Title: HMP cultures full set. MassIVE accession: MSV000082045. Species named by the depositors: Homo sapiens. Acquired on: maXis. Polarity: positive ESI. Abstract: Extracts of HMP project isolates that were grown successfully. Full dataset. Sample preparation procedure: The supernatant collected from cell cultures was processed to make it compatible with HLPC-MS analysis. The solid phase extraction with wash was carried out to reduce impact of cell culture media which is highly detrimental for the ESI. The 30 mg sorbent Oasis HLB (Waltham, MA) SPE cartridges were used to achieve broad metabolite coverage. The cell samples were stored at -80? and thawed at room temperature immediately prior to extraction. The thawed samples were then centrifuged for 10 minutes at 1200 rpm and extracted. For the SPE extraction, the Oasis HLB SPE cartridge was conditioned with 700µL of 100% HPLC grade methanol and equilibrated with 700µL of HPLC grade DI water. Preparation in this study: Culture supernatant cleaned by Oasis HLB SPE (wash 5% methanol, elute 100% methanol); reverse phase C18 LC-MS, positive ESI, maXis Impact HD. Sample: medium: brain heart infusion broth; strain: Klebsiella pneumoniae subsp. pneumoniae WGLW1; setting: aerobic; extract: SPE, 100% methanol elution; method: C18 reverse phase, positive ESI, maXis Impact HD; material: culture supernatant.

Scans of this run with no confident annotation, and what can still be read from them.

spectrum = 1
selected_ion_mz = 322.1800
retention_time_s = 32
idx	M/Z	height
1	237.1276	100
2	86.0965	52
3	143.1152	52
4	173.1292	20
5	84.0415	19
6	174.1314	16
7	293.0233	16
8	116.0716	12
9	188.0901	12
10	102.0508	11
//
Tentative composition C21H24NO2+.

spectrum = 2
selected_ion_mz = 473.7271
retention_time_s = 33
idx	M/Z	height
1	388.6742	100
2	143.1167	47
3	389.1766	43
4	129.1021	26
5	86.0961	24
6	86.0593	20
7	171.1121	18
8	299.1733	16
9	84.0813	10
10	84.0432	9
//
Small ions: 86.0961 C5H12N+, 86.0593 C4H8NO+, 84.0813 C5H10N+. Commonly read as 86.0961 (leucine or isoleucine immonium), though other structures fit.

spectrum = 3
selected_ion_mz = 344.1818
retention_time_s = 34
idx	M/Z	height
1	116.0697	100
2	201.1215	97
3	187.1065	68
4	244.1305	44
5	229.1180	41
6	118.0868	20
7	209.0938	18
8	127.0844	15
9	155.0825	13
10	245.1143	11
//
Tentatively Glu-Val-Pro, CC(C)C(NC(=O)C(N)CCC(=O)O)C(=O)N1CCCC1C(=O)O or a related isomer (C15H25N3O6, [M+H]+).
Peak formulas, by exact mass: m/z 229.1180 C10H17N2O4+ | m/z 209.0938 C13H11N3+• | m/z 201.1215 C9H17N2O3+ | m/z 187.1065 C8H15N2O3+ | m/z 118.0868 C5H12NO2+ | m/z 116.0697 C5H10NO2+
Structure candidates for C15H25N3O6 [M+H]+, most likely first: Glu-Val-Pro, CC(C)C(NC(=O)C(N)CCC(=O)O)C(=O)N1CCCC1C(=O)O (0.36) | Val-Glu-Pro, CC(C)C(N)C(=O)NC(CCC(=O)O)C(=O)N1CCCC1C(=O)O (0.03) | none of these (0.61)

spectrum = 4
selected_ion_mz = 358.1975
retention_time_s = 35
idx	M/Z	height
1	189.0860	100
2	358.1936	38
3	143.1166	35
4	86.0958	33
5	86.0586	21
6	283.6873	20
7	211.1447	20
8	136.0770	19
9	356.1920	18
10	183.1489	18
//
Tentative composition C16H28N3O6+. This scan alone may not settle the call.
Peak formulas, by exact mass: m/z 211.1447 C11H19N2O2+ | m/z 189.0860 C7H13N2O4+ | m/z 183.1489 C10H19N2O+ | m/z 143.1166 C7H15N2O+ | m/z 86.0958 C5H12N+ | m/z 86.0586 C4H8NO+
Structure candidates for C16H27N3O6 [M+H]+, most likely first: Pro-Ile-Glu, CCC(C)C(NC(=O)C1CCCN1)C(=O)NC(CCC(=O)O)C(=O)O (0.14) | Leu-Pro-Glu, CC(C)CC(N)C(=O)N1CCCC1C(=O)NC(CCC(=O)O)C(=O)O (0.05) | none of these (0.81)

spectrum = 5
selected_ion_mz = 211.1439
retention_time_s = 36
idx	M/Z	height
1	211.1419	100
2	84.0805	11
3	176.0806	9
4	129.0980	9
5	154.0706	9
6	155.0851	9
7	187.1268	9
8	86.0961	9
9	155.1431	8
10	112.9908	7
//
Likely formula C11H18N2O2 ([M+H]+, ion C11H19N2O2+).

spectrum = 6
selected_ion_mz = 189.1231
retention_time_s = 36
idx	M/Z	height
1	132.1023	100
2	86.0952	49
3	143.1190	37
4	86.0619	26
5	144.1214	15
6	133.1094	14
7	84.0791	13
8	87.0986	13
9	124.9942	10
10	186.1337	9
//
Tentatively Gly-Leu, CC(C)CC(NC(=O)CN)C(=O)O or a related isomer (C8H16N2O3, [M+H]+). Likely class: Carboxylic acids and derivatives. This scan alone may not settle the call.
Peak formulas, by exact mass: m/z 132.1023 C6H14NO2+ (C2H3NO lost) | m/z 86.0952 C5H12N+
Structure candidates for C8H16N2O3 [M+H]+, most likely first: Gly-Leu, CC(C)CC(NC(=O)CN)C(=O)O (0.54) | Gly-Ile, CCC(C)C(NC(=O)CN)C(=O)O (0.06) | none of these (0.40)

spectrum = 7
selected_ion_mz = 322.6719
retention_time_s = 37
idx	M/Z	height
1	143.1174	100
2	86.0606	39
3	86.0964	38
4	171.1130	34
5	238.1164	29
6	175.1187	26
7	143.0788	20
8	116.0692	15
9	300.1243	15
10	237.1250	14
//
Small ions: 116.0692 C5H10NO2+, 86.0964 C5H12N+, 86.0606 C4H8NO+. Commonly read as 86.0964 (leucine or isoleucine immonium), though other structures fit.

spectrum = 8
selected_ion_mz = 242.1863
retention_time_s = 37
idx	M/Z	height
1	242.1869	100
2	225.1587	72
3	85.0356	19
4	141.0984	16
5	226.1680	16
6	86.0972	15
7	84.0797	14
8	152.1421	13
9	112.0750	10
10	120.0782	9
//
Tentative composition C12H24N3O2+.
Peak formulas, by exact mass: m/z 242.1869 C12H24N3O2+ precursor | m/z 225.1587 C12H21N2O2+ (NH3 lost) | m/z 152.1421 C10H18N+ (C2H6N2O2 lost) | m/z 112.0750 C6H10NO+ | m/z 86.0972 C5H12N+ | m/z 84.0797 C5H10N+

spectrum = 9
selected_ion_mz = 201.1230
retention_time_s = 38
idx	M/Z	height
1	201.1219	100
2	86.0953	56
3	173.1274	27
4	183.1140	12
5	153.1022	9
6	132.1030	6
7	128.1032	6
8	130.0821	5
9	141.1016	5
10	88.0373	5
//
Likely formula C9H16N2O3 ([M+H]+, ion C9H17N2O3+). Likely class: Carboxylic acids and derivatives. This scan alone may not settle the call.
Peak formulas, by exact mass: m/z 201.1219 C9H17N2O3+ precursor | m/z 173.1274 C8H17N2O2+ (CO lost) | m/z 153.1022 C8H13N2O+ (CH4O2 lost) | m/z 141.1016 C7H13N2O+ (C2H4O2 lost) | m/z 86.0953 C5H12N+

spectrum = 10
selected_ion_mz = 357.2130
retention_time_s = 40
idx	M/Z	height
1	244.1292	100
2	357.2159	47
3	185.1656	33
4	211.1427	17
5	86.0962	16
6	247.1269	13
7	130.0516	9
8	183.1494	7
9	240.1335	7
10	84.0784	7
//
Tentative composition C16H29N4O5+.
Peak formulas, by exact mass: m/z 357.2159 C16H29N4O5+ precursor | m/z 247.1269 C10H19N2O5+ | m/z 244.1292 C10H18N3O4+ | m/z 240.1335 C11H18N3O3+ | m/z 211.1427 C11H19N2O2+ | m/z 185.1656 C10H21N2O+ | m/z 183.1494 C10H19N2O+ | m/z 86.0962 C5H12N+
Structure candidates for C16H28N4O5 [M+H]+, most likely first: Leu-Pro-Gln, CC(C)CC(N)C(=O)N1CCCC1C(=O)NC(CCC(N)=O)C(=O)O (0.15) | Ile-Pro-Gln, CCC(C)C(N)C(=O)N1CCCC1C(=O)NC(CCC(N)=O)C(=O)O (0.12) | none of these (0.73)

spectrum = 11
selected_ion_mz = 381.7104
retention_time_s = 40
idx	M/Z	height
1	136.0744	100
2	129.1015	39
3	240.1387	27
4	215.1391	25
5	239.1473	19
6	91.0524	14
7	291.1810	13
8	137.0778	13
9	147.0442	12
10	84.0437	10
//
Small ions: 84.0437 C4H6NO+.

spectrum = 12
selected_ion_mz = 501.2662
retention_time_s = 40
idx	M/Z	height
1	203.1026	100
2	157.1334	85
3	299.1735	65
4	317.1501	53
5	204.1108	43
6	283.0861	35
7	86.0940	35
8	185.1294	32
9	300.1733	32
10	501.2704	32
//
Likely formula C21H36N6O8 ([M+H]+, ion C21H37N6O8+). Likely class: Polypeptides. This scan alone may not settle the call.
Peak formulas, by exact mass: m/z 501.2704 C21H37N6O8+ precursor | m/z 299.1735 C18H23N2O2+ | m/z 283.0861 C7H15N4O8+ | m/z 157.1334 C8H17N2O+

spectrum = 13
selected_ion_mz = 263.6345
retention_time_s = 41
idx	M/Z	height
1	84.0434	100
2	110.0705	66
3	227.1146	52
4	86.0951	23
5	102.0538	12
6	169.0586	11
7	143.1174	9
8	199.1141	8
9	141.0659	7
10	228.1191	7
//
No confident match or formula.

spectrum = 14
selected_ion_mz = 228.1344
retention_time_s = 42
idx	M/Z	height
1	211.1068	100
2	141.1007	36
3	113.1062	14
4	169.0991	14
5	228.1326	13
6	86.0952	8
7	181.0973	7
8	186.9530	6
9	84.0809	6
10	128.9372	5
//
Likely formula C10H17N3O3 ([M+H]+, ion C10H18N3O3+).
Peak formulas, by exact mass: m/z 228.1326 C10H18N3O3+ precursor | m/z 211.1068 C10H15N2O3+ (NH3 lost) | m/z 181.0973 C9H13N2O2+ (CH5NO lost) | m/z 141.1007 C7H13N2O+ (C3H5NO2 lost) | m/z 113.1062 C6H13N2+ | m/z 86.0952 C5H12N+ | m/z 84.0809 C5H10N+
Structure candidates for C10H17N3O3 [M+H]+, most likely first: Cordycedipeptide A, CCC(C)C1NC(=O)C(CC(N)=O)NC1=O (0.39) | CC(C)CC1NC(=O)C(CC(N)=O)NC1=O (0.20) | none of these (0.41)

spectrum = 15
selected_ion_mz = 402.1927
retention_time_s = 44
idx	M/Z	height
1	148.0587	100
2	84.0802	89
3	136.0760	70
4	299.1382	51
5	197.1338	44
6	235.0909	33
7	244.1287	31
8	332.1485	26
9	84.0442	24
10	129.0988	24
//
Small ions: 136.0760 C8H10NO+, 84.0802 C5H10N+, 84.0442 C4H6NO+. Commonly read as 136.0760 (tyrosine immonium), 84.0802 (lysine or pipecolate immonium), 84.0442 (glutamate or glutamine fragment), though other structures fit.

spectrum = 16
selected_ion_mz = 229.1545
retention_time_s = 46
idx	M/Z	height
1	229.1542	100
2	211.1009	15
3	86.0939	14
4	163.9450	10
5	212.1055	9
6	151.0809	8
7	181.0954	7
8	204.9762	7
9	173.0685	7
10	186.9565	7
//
The ion is C11H21N2O3+. This scan alone may not settle the call.

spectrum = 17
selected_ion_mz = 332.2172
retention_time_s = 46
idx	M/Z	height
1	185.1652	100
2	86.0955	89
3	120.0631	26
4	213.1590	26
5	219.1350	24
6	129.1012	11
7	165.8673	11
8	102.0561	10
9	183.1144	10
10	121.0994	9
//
Tentative composition C15H30N3O5+.
Peak formulas, by exact mass: m/z 219.1350 C9H19N2O4+ | m/z 213.1590 C11H21N2O2+ | m/z 185.1652 C10H21N2O+ | m/z 129.1012 C6H13N2O+ | m/z 86.0955 C5H12N+
Structure candidates for C15H29N3O5 [M+H]+, most likely first: Leu-Val-Thr, CC(C)CC(N)C(=O)NC(C(=O)NC(C(=O)O)C(C)O)C(C)C (0.09) | Leu-Thr-Val, CC(C)CC(N)C(=O)NC(C(=O)NC(C(=O)O)C(C)C)C(C)O (0.05) | CCCC(NC(=O)C(N)CC(C)C)C(=O)NC(C(=O)O)C(C)O (in silico) (0.03) | Ile-Ile-Ser, CCC(C)C(N)C(=O)NC(C(=O)NC(CO)C(=O)O)C(C)CC (0.03) | none of these (0.80)

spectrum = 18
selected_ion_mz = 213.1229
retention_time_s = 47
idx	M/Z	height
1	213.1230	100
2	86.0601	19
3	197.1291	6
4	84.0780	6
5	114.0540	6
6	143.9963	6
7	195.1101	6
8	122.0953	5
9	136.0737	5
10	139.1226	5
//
Likely formula C10H16N2O3 ([M+H]+, ion C10H17N2O3+).

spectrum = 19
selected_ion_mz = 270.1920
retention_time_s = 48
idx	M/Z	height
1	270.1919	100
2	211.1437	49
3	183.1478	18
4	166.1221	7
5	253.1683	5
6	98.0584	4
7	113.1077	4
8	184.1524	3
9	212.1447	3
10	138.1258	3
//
Tentatively cyclo(L-Leu-Arg), CC(C)CC1NC(=O)C(CCCNC(=N)N)NC1=O or a related isomer (C12H23N5O2, [M+H]+). Likely class: Carboxylic acids and derivatives.
Peak formulas, by exact mass: m/z 270.1919 C12H24N5O2+ precursor | m/z 211.1437 C11H19N2O2+ (CH5N3 lost) | m/z 183.1478 C10H19N2O+ (C2H5N3O lost) | m/z 166.1221 C10H16NO+ | m/z 113.1077 C6H13N2+
Structure candidates for C12H23N5O2 [M+H]+, most likely first: cyclo(L-Leu-Arg), CC(C)CC1NC(=O)C(CCCNC(=N)N)NC1=O (0.44) | CCC(C)C1NC(=O)C(CCCNC(=N)N)NC1=O (in silico) (0.07) | none of these (0.49)

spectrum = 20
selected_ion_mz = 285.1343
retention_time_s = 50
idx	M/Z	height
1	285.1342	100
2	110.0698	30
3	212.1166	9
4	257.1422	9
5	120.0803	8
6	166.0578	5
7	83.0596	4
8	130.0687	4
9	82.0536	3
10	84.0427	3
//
Likely formula C15H16N4O2 ([M+H]+, ion C15H17N4O2+). This scan alone may not settle the call.
Peak formulas, by exact mass: m/z 285.1342 C15H17N4O2+ precursor | m/z 212.1166 C13H14N3+ (C2H3NO2 lost) | m/z 120.0803 C8H10N+ | m/z 110.0698 C5H8N3+ | m/z 83.0596 C4H7N2+
Structure candidates for C15H16N4O2 [M+H]+, most likely first: CYCLO(-HIS-PHE), O=C1NC(Cc2cnc[nH]2)C(=O)NC1Cc1ccccc1 (0.24) | none of these (0.76)

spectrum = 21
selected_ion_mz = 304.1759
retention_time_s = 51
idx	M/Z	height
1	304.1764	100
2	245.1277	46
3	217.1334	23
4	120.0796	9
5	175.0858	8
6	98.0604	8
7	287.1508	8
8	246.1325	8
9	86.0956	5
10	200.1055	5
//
Likely N=C(N)NCCCC1NC(=O)C(Cc2ccccc2)NC1=O or a close isomer (C15H21N5O2, [M+H]+).
Peak formulas, by exact mass: m/z 304.1764 C15H22N5O2+ precursor | m/z 287.1508 C15H19N4O2+ (NH3 lost) | m/z 245.1277 C14H17N2O2+ (CH5N3 lost) | m/z 217.1334 C13H17N2O+ (C2H5N3O lost) | m/z 200.1055 C13H14NO+ | m/z 175.0858 C10H11N2O+ | m/z 120.0796 C8H10N+ | m/z 98.0604 C5H8NO+ | m/z 86.0956 C5H12N+
Structure candidates for C15H21N5O2 [M+H]+, most likely first: N=C(N)NCCCC1NC(=O)C(Cc2ccccc2)NC1=O (0.76) | none of these (0.24)

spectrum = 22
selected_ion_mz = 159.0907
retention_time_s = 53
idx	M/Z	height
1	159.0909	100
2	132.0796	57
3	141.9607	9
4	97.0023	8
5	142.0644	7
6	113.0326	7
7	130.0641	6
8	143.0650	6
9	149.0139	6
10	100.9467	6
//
Likely formula C10H10N2 ([M+H]+, ion C10H11N2+). This scan alone may not settle the call.
Peak formulas, by exact mass: m/z 159.0909 C10H11N2+ precursor | m/z 142.0644 C10H8N+ (NH3 lost) | m/z 132.0796 C9H10N+ (HCN lost) | m/z 130.0641 C9H8N+ (CH3N lost)
Structure candidates for C10H10N2 [M+H]+, most likely first: naphthalene-2,7-diamine, Nc1ccc2ccc(N)cc2c1 (0.14) | 1,5-Naphthalenediamine, Nc1cccc2c(N)cccc12 (0.14) | none of these (0.72)

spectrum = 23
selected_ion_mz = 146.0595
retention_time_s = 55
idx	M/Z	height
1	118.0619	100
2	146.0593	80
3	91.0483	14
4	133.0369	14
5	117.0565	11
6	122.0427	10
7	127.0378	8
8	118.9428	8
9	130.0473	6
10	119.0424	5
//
The ion is C9H8NO+. This scan alone may not settle the call.

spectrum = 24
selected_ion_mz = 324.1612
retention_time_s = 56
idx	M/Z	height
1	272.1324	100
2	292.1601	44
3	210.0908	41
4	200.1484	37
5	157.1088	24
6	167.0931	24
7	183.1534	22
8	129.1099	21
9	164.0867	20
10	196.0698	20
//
Tentative composition C20H22NO3+. This scan alone may not settle the call. Much of the strong signal is not assigned to this ion.

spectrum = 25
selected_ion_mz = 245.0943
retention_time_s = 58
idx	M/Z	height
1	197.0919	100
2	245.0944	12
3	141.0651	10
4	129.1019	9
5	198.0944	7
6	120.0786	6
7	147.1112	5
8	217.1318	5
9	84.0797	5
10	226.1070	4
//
Tentatively CSCCC1NC(=O)C2CC(O)CN2C1=O or a related isomer (C10H16N2O3S, [M+H]+). Likely class: Carboxylic acids and derivatives.
Peak formulas, by exact mass: m/z 245.0944 C10H17N2O3S+ precursor | m/z 197.0919 C9H13N2O3+ (CH4S lost) | m/z 147.1112 C6H15N2O2+ (C4H2OS lost) | m/z 141.0651 C6H9N2O2+ | m/z 129.1019 C6H13N2O+ | m/z 84.0797 C5H10N+
Structure candidates for C10H16N2O3S [M+H]+, most likely first: CSCCC1NC(=O)C2CC(O)CN2C1=O (0.58) | none of these (0.42)

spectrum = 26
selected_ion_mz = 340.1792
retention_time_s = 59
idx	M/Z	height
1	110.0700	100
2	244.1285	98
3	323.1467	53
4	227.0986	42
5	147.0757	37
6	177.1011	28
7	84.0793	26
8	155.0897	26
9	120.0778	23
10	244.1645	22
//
Tentative composition C18H22N5O2+. This scan alone may not settle the call.

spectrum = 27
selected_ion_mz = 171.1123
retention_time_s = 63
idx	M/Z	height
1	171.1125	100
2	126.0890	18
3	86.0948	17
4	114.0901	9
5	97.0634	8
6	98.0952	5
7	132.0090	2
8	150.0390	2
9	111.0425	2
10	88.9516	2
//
The ion is C8H15N2O2+. This scan alone may not settle the call.

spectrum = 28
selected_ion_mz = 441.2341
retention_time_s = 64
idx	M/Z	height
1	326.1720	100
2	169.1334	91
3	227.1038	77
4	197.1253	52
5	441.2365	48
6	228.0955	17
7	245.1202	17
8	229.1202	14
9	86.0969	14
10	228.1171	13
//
Likely formula C20H32N4O7 ([M+H]+, ion C20H33N4O7+). This scan alone may not settle the call.
Peak formulas, by exact mass: m/z 441.2365 C20H33N4O7+ precursor | m/z 245.1202 C18H15N+• | m/z 228.1171 C6H18N3O6+ | m/z 228.0955 C9H14N3O4+ | m/z 227.1038 C13H13N3O+• | m/z 197.1253 C5H17N4O4+ | m/z 169.1334 C9H17N2O+ | m/z 86.0969 C5H12N+

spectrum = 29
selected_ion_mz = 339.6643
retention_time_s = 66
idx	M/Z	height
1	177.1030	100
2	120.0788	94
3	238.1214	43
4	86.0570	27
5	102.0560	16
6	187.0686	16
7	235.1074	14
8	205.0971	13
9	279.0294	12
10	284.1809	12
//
No annotation.

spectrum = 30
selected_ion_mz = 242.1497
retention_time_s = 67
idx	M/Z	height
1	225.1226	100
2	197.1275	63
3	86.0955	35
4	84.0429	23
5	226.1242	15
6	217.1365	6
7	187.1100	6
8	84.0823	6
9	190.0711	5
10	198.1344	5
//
Tentatively CC(C)CC1NC(=O)C(CCC(N)=O)NC1=O or a related isomer (C11H19N3O3, [M+H]+). Likely class: Carboxylic acids and derivatives.
Peak formulas, by exact mass: m/z 225.1226 C11H17N2O3+ (NH3 lost) | m/z 197.1275 C10H17N2O2+ (CH3NO lost) | m/z 86.0955 C5H12N+ | m/z 84.0429 C4H6NO+
Structure candidates for C11H19N3O3 [M+H]+, most likely first: CC(C)CC1NC(=O)C(CCC(N)=O)NC1=O (0.61) | 3-(5-butan-2-yl-3,6-dioxopiperazin-2-yl)propanamide, CCC(C)C1NC(=O)C(CCC(N)=O)NC1=O (in silico) (0.03) | none of these (0.36)

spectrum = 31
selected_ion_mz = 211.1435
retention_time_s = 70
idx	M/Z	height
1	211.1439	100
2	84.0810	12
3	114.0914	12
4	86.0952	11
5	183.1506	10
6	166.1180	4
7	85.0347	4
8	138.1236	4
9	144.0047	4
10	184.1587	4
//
Tentatively Cyclo(proline-leucine), CC(C)CC1NC(=O)C2CCCN2C1=O or a related isomer (C11H18N2O2, [M+H]+).

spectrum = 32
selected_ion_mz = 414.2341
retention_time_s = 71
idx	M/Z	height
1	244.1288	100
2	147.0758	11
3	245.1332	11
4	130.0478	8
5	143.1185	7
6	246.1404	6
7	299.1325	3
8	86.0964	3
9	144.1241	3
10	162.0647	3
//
Tentative composition C18H32N5O6+.
Peak formulas, by exact mass: m/z 244.1288 C10H18N3O4+ | m/z 147.0758 C5H11N2O3+ | m/z 143.1185 C7H15N2O+

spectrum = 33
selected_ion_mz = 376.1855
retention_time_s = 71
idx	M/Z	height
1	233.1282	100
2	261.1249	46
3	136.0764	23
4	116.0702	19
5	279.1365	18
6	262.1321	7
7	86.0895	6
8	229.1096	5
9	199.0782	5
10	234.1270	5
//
Likely Pro-Tyr-Pro, O=C(NC(Cc1ccc(O)cc1)C(=O)N1CCCC1C(=O)O)C1CCCN1 or a close isomer (C19H25N3O5, [M+H]+).
Peak formulas, by exact mass: m/z 279.1365 C17H17N3O+• | m/z 262.1321 C17H16N3+ | m/z 261.1249 C17H15N3+• | m/z 234.1270 C17H16N+ | m/z 233.1282 C13H17N2O2+ | m/z 136.0764 C8H10NO+ | m/z 116.0702 C5H10NO2+
Structure candidates for C19H25N3O5 [M+H]+, most likely first: Pro-Tyr-Pro, O=C(NC(Cc1ccc(O)cc1)C(=O)N1CCCC1C(=O)O)C1CCCN1 (0.71) | none of these (0.29)

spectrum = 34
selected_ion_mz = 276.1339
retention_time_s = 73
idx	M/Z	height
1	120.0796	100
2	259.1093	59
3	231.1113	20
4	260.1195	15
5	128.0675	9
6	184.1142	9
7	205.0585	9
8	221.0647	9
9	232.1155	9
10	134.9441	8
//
Likely formula C14H17N3O3 ([M+H]+, ion C14H18N3O3+). This scan alone may not settle the call.
Peak formulas, by exact mass: m/z 231.1113 C13H15N2O2+ (CH3NO lost) | m/z 120.0796 C8H10N+
